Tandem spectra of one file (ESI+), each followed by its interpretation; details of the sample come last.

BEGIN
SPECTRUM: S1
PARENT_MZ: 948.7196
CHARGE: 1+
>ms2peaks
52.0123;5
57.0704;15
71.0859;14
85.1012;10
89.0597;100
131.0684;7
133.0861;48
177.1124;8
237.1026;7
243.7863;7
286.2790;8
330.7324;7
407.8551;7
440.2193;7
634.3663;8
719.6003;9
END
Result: Fragments: 133.0861 C6H13O3+, 89.0597 C4H9O2+, 71.0859 C5H11+, 57.0704 C4H9+. Likely formula C48H98O16 ([M+NH4]+, ion C48H102NO16+). Class: Organooxygen compounds. It comes off at 8.8 min.
Ranked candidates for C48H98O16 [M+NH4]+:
48% CCCCCCCCCCCCCCCCCCOCCOCCOCCOCCOCCOCCOCCOCCOCCOCCOCCOCCOCCOCCOCCO
52% other

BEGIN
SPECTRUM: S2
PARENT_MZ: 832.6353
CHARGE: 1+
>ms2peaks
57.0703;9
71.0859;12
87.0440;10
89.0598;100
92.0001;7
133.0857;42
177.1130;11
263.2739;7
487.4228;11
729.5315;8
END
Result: Likely formula C42H86O14 ([M+NH4]+, ion C42H90NO14+). Class: Organooxygen compounds. It comes off at 8.2 min.
Ranked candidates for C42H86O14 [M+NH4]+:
46% CCCCCCCCCCCCCCCCOCCOCCOCCOCCOCCOCCOCCOCCOCCOCCOCCOCCOCCO
54% other

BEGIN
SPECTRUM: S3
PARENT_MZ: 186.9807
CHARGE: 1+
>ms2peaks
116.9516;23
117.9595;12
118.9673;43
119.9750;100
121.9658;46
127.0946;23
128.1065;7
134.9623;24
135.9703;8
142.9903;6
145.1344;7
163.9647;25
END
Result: Reads as inorganic or metal-containing ion. It comes off at 9.8 min.

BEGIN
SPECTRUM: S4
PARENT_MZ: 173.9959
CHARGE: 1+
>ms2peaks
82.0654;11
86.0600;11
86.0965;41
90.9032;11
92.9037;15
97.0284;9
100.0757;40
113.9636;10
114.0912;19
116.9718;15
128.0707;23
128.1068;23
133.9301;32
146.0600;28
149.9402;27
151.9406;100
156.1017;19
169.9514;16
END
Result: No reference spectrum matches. No confident formula. By mass alone: 97.0284 C5H5O2+. It comes off at 7.6 min.

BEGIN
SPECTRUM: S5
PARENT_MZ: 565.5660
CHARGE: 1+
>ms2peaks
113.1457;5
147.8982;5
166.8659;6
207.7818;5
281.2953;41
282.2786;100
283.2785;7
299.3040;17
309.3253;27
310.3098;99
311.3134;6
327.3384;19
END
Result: [M+H]+ of C36H72N2O2; probably N-[2-(hexadecanoylamino)ethyl]octadecanamide, CCCCCCCCCCCCCCCCCC(=O)NCCNC(=O)CCCCCCCCCCCCCCC or a near isomer. Class: Fatty Acyls. It comes off at 10.1 min.
Ranked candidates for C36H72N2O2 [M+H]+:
73% N-[2-(hexadecanoylamino)ethyl]octadecanamide, CCCCCCCCCCCCCCCCCC(=O)NCCNC(=O)CCCCCCCCCCCCCCC
27% other

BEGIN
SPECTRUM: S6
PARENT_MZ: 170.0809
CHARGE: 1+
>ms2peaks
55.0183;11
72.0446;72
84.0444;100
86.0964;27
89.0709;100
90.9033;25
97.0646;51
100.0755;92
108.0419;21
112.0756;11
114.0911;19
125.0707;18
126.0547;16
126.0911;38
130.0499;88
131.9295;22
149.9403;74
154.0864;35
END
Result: Composition C8H12NO3+; not identified further. A better scan would help confirm this. It comes off at 8.2 min.

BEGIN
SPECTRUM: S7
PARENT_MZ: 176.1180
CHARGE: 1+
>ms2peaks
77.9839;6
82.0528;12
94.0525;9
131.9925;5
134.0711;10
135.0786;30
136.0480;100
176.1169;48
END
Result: Best ion formula, uncertain: C10H14N3+. It comes off at 10.1 min.

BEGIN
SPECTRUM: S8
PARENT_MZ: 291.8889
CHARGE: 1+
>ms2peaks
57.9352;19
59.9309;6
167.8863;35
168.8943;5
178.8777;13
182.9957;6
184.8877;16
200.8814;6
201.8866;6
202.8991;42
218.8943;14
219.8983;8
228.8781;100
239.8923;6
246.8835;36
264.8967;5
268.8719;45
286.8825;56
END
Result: Reads as inorganic or metal-containing ion. It comes off at 11.9 min.

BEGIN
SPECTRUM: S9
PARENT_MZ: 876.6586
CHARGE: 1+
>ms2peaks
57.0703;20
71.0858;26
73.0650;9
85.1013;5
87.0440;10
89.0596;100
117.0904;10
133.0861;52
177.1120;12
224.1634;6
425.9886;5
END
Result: Main product ions: 133.0861 C6H13O3+, 89.0596 C4H9O2+, 71.0858 C5H11+, 57.0703 C4H9+. [M+NH4]+ of C44H90O15; a weak lead is CCCCCCCCCCCCCCCCOCCOCCOCCOCCOCCOCCOCCOCCOCCOCCOCCOCCOCCOCCO or something close to it. Class: Organooxygen compounds. It comes off at 8.2 min.
Ranked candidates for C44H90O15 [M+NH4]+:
59% CCCCCCCCCCCCCCCCOCCOCCOCCOCCOCCOCCOCCOCCOCCOCCOCCOCCOCCOCCO
41% other

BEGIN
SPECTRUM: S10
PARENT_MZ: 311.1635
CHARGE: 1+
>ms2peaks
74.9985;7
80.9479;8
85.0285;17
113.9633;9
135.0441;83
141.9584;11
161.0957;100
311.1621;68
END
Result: Tentatively Avobenzone, COc1ccc(C(=O)CC(=O)c2ccc(C(C)(C)C)cc2)cc1 (C20H22O3, [M+H]+). Class: Linear 1,3-diarylpropanoids. It comes off at 7.6 min.
Ranked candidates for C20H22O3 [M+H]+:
69% Avobenzone, COc1ccc(C(=O)CC(=O)c2ccc(C(C)(C)C)cc2)cc1
4% 1-(3-tert-butylphenyl)-3-(4-methoxyphenyl)propane-1,3-dione, COc1ccc(C(=O)CC(=O)c2cccc(C(C)(C)C)c2)cc1
27% other

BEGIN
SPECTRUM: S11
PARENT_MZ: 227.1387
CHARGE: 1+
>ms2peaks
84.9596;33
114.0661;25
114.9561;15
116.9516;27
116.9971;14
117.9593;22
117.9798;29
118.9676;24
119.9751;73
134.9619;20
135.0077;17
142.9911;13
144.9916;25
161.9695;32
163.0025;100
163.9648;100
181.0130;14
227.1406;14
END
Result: Best ion formula, uncertain: C11H19N2O3+. The call may need more than this one scan. Some main peaks are unassigned, so the spectrum may be mixed. It comes off at 7.9 min.

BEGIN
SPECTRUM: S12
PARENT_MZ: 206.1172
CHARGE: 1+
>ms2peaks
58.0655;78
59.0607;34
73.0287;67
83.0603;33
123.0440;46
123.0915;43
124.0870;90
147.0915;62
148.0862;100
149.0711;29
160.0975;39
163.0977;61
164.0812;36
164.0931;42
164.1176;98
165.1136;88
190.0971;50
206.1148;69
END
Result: Fragment formulas: 123.0440 C7H7O2+, 73.0287 C3H5O2+, 58.0655 C3H8N+. Best ion formula, uncertain: C12H16NO2+. It comes off at 11.7 min.

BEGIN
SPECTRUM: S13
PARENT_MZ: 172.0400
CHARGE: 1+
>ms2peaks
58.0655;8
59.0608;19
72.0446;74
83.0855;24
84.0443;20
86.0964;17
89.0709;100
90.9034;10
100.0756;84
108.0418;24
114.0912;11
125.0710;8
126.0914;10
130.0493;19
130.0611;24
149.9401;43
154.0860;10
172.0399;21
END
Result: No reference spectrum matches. No confident formula. By mass alone: 125.0710 C6H9N2O+. It comes off at 9.3 min.

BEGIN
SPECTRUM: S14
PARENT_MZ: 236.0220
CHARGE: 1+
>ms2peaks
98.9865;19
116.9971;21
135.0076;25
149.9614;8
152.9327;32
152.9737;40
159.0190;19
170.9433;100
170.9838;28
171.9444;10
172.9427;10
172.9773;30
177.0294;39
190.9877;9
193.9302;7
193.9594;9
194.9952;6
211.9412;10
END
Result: Reads as inorganic or metal-containing ion. It comes off at 12.0 min.

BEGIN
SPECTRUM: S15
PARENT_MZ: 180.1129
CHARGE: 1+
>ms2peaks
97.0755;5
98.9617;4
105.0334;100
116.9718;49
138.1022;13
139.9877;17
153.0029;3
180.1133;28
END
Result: Likely formula C9H13N3O ([M+H]+, ion C9H14N3O+). It comes off at 9.8 min.

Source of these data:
Species: Homo sapiens
MS platform: Q Exactive
Study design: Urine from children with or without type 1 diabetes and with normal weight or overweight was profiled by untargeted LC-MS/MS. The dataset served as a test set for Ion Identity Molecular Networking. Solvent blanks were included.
Run details: method: C18 RP-UHPLC, positive mode, Q Exactive; clinical group: no diabetes, overweight; material: urine
Study: IIN - Seed Urine Data
